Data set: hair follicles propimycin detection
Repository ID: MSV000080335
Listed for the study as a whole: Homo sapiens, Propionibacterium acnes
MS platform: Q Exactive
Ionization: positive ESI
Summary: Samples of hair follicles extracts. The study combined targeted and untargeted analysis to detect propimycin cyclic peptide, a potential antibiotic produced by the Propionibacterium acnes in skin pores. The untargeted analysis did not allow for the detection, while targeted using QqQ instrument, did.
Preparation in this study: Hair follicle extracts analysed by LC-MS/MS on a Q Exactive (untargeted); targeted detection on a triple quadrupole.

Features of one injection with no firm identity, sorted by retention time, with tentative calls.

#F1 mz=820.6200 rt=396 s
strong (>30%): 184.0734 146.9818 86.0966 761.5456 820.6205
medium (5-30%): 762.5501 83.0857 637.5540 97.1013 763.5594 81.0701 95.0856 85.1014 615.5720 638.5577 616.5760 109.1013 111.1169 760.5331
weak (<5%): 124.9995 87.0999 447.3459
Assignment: Neutral losses: C3H9N to 761.5456. Small ions: 111.1169 C8H15+, 109.1013 C8H13+, 97.1013 C7H13+, 95.0856 C7H11+, 86.0966 C5H12N+, 85.1014 C6H13+, 83.0857 C6H11+, 81.0701 C6H9+. No formula scored well. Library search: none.

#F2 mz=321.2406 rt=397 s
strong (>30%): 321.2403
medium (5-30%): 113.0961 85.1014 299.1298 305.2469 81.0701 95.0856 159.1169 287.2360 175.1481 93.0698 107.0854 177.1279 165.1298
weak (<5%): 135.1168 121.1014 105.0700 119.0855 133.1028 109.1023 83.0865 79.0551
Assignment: Best ion formula, uncertain: C18H34NaO3+. This scan alone may not settle the call. Estimated probability 0.85.
Peaks: 321.2403 = precursor; 175.1481 = C13H19+ loss of C5H15NaO3; 159.1169 = C12H15+ loss of C6H19NaO3; 135.1168 = C10H15+ loss of C8H19NaO3; 121.1014 = C9H13+; 119.0855 = C9H11+; 113.0961 = C7H13O+; 109.1023 = C8H13+; 107.0854 = C8H11+; 105.0700 = C8H9+; 95.0856 = C7H11+; 93.0698 = C7H9+; 85.1014 = C6H13+; 83.0865 = C6H11+; 81.0701 = C6H9+; 79.0551 = C6H7+

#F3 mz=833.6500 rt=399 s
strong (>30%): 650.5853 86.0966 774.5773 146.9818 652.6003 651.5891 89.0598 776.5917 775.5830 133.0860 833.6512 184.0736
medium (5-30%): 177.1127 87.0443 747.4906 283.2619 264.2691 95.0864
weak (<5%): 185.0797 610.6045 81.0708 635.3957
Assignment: Probably SM 42:3;O2, C47H91N2O6P, as [M+Na]+. Estimated probability 0.86.
Peaks: 833.6512 = precursor; 776.5917 = C44H84NNaO6P+ loss of C3H7N; 775.5830 = C44H83NNaO6P+•; 774.5773 = C44H82NNaO6P+ loss of C3H9N; 283.2619 = C18H35O2+; 264.2691 = C18H34N+; 146.9818 = C2H5NaO4P+; 95.0864 = C7H11+; 87.0443 = C4H7O2+; 86.0966 = C5H12N+; 81.0708 = C6H9+

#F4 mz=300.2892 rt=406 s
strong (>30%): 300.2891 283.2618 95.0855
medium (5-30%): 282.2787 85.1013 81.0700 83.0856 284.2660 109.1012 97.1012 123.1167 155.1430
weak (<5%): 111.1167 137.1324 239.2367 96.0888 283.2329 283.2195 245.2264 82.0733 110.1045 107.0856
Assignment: [M+H]+ of C18H37NO2; probably Palmitoylethanolamide, CCCCCCCCCCCCCCCC(=O)NCCO or a near isomer. Likely class: Organonitrogen compounds. Estimated probability 0.74.
Peaks: 300.2891 = precursor; 283.2618 = C18H35O2+ loss of NH3; 282.2787 = C18H36NO+ loss of H2O; 239.2367 = C16H31O+ loss of C2H7NO; 155.1430 = C10H19O+ loss of C8H19NO; 137.1324 = C10H17+ loss of C8H21NO2; 123.1167 = C9H15+ loss of C9H23NO2; 111.1167 = C8H15+ loss of C10H23NO2; 109.1012 = C8H13+ loss of C10H25NO2; 97.1012 = C7H13+; 95.0855 = C7H11+; 85.1013 = C6H13+; 83.0856 = C6H11+; 81.0700 = C6H9+
Candidates for C18H37NO2 [M+H]+, with the chance of each: 0.74 Palmitoylethanolamide, CCCCCCCCCCCCCCCC(=O)NCCO; 0.04 2-aminoethyl hexadecanoate, CCCCCCCCCCCCCCCC(=O)OCCN; 0.22 other

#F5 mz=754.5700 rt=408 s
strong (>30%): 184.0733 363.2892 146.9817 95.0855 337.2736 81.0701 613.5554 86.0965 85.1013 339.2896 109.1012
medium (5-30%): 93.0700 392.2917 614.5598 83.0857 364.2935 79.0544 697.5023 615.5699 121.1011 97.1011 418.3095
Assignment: Best ion formula, uncertain: C43H81NO7P+. Estimated probability 0.90.
Peaks: 697.5023 = C39H72NO7P+•; 615.5699 = C41H75O3+ loss of C2H6NO4P; 614.5598 = C37H77NO3P+ loss of C6H4O4; 613.5554 = C41H73O3+ loss of C2H8NO4P; 418.3095 = C22H45NO4P+; 392.2917 = C20H43NO4P+; 363.2892 = C23H39O3+; 339.2896 = C21H39O3+; 337.2736 = C21H37O3+; 184.0733 = C5H15NO4P+; 121.1011 = C9H13+; 109.1012 = C8H13+; 97.1011 = C7H13+; 95.0855 = C7H11+; 93.0700 = C7H9+; 86.0965 = C5H12N+; 85.1013 = C6H13+; 83.0857 = C6H11+; 81.0701 = C6H9+; 79.0544 = C6H7+

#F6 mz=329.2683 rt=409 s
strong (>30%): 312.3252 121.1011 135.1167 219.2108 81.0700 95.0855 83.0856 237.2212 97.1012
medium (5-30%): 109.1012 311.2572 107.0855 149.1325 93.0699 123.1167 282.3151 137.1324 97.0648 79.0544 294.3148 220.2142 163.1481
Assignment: Composition C19H37O4+; not identified further. Estimated probability 1.00.
Peaks: 311.2572 = C19H35O3+ loss of H2O; 237.2212 = C16H29O+ loss of C3H8O3; 219.2108 = C16H27+ loss of C3H10O4; 163.1481 = C12H19+ loss of C7H18O4; 149.1325 = C11H17+ loss of C8H20O4; 137.1324 = C10H17+ loss of C9H20O4; 135.1167 = C10H15+ loss of C9H22O4; 123.1167 = C9H15+; 121.1011 = C9H13+; 109.1012 = C8H13+; 107.0855 = C8H11+; 97.1012 = C7H13+; 97.0648 = C6H9O+; 95.0855 = C7H11+; 93.0699 = C7H9+; 83.0856 = C6H11+; 81.0700 = C6H9+; 79.0544 = C6H7+

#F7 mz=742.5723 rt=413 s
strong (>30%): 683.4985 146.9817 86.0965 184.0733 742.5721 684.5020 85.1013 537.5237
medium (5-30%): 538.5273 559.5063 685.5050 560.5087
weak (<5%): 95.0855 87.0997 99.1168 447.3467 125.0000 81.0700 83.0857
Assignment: Probably PC O-34:3, C42H80NO7P, as [M+H]+. Estimated probability 0.72.
Peaks: 742.5721 = precursor; 683.4985 = C39H72O7P+ loss of C3H9N; 559.5063 = C37H67O3+ loss of C5H14NO4P; 537.5237 = C35H69O3+; 184.0733 = C5H15NO4P+; 99.1168 = C7H15+; 95.0855 = C7H11+; 86.0965 = C5H12N+; 85.1013 = C6H13+

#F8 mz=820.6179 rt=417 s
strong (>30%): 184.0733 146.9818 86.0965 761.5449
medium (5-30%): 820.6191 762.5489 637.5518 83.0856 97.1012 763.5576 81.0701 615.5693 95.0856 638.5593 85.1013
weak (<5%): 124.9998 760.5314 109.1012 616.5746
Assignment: Neutral losses: C3H9N to 761.5449. Small ions: 97.1012 C7H13+, 95.0856 C7H11+, 86.0965 C5H12N+, 85.1013 C6H13+, 83.0856 C6H11+, 81.0701 C6H9+. No formula scored well. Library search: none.

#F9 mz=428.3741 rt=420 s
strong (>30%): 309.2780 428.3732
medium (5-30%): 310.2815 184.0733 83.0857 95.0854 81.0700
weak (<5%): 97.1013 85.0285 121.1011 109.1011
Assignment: [M]+ of C25H50NO4; a weak lead is CCCCCCCCC=CCCCCCCCC(=O)OCC[N+](C)(CCO)CCO or something close to it. Estimated probability 0.56.
Peaks: 428.3732 = precursor; 309.2780 = C20H37O2+ loss of C5H13NO2; 97.1013 = C7H13+; 95.0854 = C7H11+; 83.0857 = C6H11+; 81.0700 = C6H9+
Candidates for C25H50NO4 [M]+, with the chance of each: 0.56 CCCCCCCCC=CCCCCCCCC(=O)OCC[N+](C)(CCO)CCO; 0.44 other

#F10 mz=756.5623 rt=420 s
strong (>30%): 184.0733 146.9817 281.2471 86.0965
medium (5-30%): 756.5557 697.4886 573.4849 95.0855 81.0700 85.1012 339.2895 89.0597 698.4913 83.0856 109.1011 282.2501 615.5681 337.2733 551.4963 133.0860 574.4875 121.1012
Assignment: Neutral losses: C3H9N to 697.4886. Small ions: 121.1012 C9H13+, 109.1011 C8H13+, 95.0855 C7H11+, 89.0597 C4H9O2+, 86.0965 C5H12N+, 85.1012 C6H13+, 83.0856 C6H11+, 81.0700 C6H9+. No formula scored well. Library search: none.

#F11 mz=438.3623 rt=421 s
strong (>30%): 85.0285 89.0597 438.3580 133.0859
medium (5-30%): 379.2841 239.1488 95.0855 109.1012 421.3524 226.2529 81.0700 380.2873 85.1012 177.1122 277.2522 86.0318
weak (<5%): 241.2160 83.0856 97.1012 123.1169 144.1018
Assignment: Small ions: 109.1012 C8H13+, 95.0855 C7H11+, 89.0597 C4H9O2+, 85.1012 C6H13+, 85.0285 C4H5O2+, 81.0700 C6H9+. Commonly read as 89.0597 (polyethylene glycol unit), though other structures fit. No formula scored well. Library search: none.

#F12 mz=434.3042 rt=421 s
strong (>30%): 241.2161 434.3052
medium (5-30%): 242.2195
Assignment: Tentative formulas, best first: C29H40NO2+, score 0.33; C22H45NO5P+, score 0.21. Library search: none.

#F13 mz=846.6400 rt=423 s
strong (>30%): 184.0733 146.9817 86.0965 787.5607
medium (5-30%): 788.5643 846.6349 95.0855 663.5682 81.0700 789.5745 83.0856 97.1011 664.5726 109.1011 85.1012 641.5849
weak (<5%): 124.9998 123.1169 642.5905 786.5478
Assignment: Best ion formula, uncertain: C48H90NNaO7P+. Likely class: Glycerophospholipids. Estimated probability 0.77.
Peaks: 846.6349 = precursor; 789.5745 = C45H83NaO7P+ loss of C3H7N; 788.5643 = C45H82NaO7P+•; 787.5607 = C45H81NaO7P+ loss of C3H9N; 146.9817 = C2H5NaO4P+; 109.1011 = C8H13+; 97.1011 = C7H13+; 95.0855 = C7H11+; 86.0965 = C5H12N+; 85.1012 = C6H13+; 83.0856 = C6H11+; 81.0700 = C6H9+

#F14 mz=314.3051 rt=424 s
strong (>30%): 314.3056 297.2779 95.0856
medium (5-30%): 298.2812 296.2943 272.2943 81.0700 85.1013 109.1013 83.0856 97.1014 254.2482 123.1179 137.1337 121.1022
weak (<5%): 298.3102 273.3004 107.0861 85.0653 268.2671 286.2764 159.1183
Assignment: [M+H]+ of C19H39NO2; probably Heptadecanoyl Ethanolamide, CCCCCCCCCCCCCCCCC(=O)NCCO or a near isomer. Likely class: Organonitrogen compounds. Estimated probability 0.86.
Peaks: 314.3056 = precursor; 297.2779 = C19H37O2+ loss of NH3; 296.2943 = C19H38NO+ loss of H2O; 272.2943 = C17H38NO+ loss of C2H2O; 254.2482 = C16H32NO+ loss of C3H8O; 123.1179 = C9H15+ loss of C10H25NO2; 121.1022 = C9H13+ loss of C10H27NO2; 109.1013 = C8H13+; 107.0861 = C8H11+; 97.1014 = C7H13+; 95.0856 = C7H11+; 85.1013 = C6H13+; 83.0856 = C6H11+; 81.0700 = C6H9+
Candidates for C19H39NO2 [M+H]+, with the chance of each: 0.22 Heptadecanoyl Ethanolamide, CCCCCCCCCCCCCCCCC(=O)NCCO; 0.12 N-(3-hydroxypropyl)hexadecanamide, CCCCCCCCCCCCCCCC(=O)NCCCO; 0.66 other

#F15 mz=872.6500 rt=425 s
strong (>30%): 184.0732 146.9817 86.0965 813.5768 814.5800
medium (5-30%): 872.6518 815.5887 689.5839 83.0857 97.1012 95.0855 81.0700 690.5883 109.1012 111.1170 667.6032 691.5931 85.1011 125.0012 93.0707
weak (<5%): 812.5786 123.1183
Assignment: Neutral losses: C3H9N to 813.5768. Small ions: 111.1170 C8H15+, 109.1012 C8H13+, 97.1012 C7H13+, 95.0855 C7H11+, 93.0707 C7H9+, 86.0965 C5H12N+, 85.1011 C6H13+, 83.0857 C6H11+, 81.0700 C6H9+. No formula scored well. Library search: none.

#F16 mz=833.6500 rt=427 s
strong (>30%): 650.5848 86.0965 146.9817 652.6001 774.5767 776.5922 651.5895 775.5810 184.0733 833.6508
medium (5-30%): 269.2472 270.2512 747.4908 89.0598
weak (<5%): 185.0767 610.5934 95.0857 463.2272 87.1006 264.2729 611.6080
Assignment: Probably SM 42:3;O2, C47H91N2O6P, as [M+Na]+. Estimated probability 0.88.
Peaks: 833.6508 = precursor; 776.5922 = C44H84NNaO6P+ loss of C3H7N; 775.5810 = C44H83NNaO6P+•; 774.5767 = C44H82NNaO6P+ loss of C3H9N; 269.2472 = C17H33O2+; 146.9817 = C2H5NaO4P+; 95.0857 = C7H11+; 86.0965 = C5H12N+

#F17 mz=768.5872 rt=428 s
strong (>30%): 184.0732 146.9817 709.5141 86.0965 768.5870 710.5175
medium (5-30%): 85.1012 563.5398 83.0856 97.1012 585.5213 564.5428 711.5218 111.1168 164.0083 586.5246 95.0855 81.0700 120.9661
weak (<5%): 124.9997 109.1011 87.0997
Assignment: Best ion formula, uncertain: C42H84NNaO7P+. Estimated probability 0.85.
Peaks: 768.5870 = precursor; 709.5141 = C39H75NaO7P+ loss of C3H9N; 164.0083 = C2H8NNaO4P+; 146.9817 = C2H5NaO4P+; 111.1168 = C8H15+; 97.1012 = C7H13+; 95.0855 = C7H11+; 86.0965 = C5H12N+; 85.1012 = C6H13+; 83.0856 = C6H11+; 81.0700 = C6H9+

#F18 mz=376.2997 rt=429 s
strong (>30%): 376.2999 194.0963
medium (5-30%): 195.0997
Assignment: Best ion formula, uncertain: C27H38N+. Estimated probability 0.64.
Peaks: 376.2999 = precursor; 194.0963 = C14H12N+ loss of C13H26

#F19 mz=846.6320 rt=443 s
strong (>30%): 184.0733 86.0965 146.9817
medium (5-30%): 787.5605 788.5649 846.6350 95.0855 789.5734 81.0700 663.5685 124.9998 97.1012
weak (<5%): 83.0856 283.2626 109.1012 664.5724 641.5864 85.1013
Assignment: Best ion formula, uncertain: C48H90NNaO7P+. Likely class: Glycerophospholipids. This scan alone may not settle the call. Estimated probability 0.75.
Peaks: 846.6350 = precursor; 789.5734 = C45H83NaO7P+ loss of C3H7N; 788.5649 = C45H82NaO7P+•; 787.5605 = C45H81NaO7P+ loss of C3H9N; 283.2626 = C18H35O2+; 146.9817 = C2H5NaO4P+; 97.1012 = C7H13+; 95.0855 = C7H11+; 86.0965 = C5H12N+; 83.0856 = C6H11+; 81.0700 = C6H9+

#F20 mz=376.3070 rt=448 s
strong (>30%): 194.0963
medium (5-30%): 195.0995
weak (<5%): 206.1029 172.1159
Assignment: Tentative formulas, best first: C20H42NO5+, score 0.19. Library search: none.

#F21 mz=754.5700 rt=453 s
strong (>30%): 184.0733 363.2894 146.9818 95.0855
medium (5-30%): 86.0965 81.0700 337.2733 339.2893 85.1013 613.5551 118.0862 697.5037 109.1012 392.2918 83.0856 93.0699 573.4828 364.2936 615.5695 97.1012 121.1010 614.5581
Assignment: Best ion formula, uncertain: C43H81NO7P+. Estimated probability 0.56.
Peaks: 697.5037 = C39H72NO7P+•; 615.5695 = C41H75O3+ loss of C2H6NO4P; 613.5551 = C41H73O3+ loss of C2H8NO4P; 392.2918 = C20H43NO4P+; 363.2894 = C23H39O3+; 339.2893 = C21H39O3+; 337.2733 = C21H37O3+; 184.0733 = C5H15NO4P+; 121.1010 = C9H13+; 118.0862 = C5H12NO2+; 109.1012 = C8H13+; 97.1012 = C7H13+; 95.0855 = C7H11+; 93.0699 = C7H9+; 86.0965 = C5H12N+; 85.1013 = C6H13+; 83.0856 = C6H11+; 81.0700 = C6H9+

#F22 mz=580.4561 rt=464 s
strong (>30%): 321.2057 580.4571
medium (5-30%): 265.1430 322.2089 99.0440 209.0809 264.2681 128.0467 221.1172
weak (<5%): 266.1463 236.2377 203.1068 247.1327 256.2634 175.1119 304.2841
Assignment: Tentative formulas, best first: C34H62NO6+, score 0.58. Assuming C34H62NO6+: main product ions: 321.2057 C19H29O4+, 265.1430 C15H21O4+, 264.2681 C18H34N+, 221.1172 C13H17O3+, 209.0809 C11H13O4+, 99.0440 C5H7O2+. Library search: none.
